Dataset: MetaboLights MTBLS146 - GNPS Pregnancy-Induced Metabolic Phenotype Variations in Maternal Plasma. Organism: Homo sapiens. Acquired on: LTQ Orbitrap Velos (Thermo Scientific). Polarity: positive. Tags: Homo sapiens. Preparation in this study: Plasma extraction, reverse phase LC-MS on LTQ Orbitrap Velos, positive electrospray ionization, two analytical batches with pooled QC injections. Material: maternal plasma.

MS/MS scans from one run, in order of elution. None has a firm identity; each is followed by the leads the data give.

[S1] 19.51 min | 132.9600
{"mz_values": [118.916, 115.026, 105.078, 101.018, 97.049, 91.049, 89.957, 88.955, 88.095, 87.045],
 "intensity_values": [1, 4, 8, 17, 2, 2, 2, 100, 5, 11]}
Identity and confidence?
Reads as inorganic or metal-containing ion. This scan alone may not settle the call.

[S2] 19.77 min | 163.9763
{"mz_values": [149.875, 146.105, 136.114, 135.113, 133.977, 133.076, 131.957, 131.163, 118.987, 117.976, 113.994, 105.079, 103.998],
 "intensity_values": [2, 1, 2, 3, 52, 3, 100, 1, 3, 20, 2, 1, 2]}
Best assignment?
Likely iron adduct ion: FeC3H8O4+. This scan alone may not settle the call.

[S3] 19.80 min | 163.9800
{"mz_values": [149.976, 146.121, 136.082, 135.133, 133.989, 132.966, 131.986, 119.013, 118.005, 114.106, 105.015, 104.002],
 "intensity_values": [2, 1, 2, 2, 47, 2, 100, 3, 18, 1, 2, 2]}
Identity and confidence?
Reads as inorganic or metal-containing ion. This scan alone may not settle the call.

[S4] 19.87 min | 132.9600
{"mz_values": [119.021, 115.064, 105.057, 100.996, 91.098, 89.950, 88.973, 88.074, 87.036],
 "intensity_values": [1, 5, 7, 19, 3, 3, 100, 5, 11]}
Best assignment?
Reads as inorganic or metal-containing ion. This scan alone may not settle the call.

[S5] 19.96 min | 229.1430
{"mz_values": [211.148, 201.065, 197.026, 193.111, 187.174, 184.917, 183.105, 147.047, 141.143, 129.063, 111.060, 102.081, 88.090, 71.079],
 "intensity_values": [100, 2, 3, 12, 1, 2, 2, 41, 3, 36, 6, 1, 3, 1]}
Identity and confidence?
Ion formula probably C12H21O4+. This scan alone may not settle the call. Some main peaks are unassigned, so the spectrum may be mixed.
